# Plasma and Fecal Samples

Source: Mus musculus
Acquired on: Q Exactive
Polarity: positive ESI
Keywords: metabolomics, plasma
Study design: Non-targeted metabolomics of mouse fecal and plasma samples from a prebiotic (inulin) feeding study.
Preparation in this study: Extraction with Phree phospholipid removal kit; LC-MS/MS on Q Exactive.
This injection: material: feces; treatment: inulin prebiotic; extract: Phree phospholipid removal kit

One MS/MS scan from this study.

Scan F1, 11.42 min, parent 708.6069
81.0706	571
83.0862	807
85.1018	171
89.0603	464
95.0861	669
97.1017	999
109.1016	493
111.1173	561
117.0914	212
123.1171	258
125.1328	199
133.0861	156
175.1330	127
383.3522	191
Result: Small ions: 133.0861 C6H13O3+, 125.1328 C9H17+, 123.1171 C9H15+, 117.0914 C6H13O2+, 111.1173 C8H15+, 109.1016 C8H13+, 97.1017 C7H13+, 95.0861 C7H11+, 89.0603 C4H9O2+, 85.1018 C6H13+, 83.0862 C6H11+, 81.0706 C6H9+.
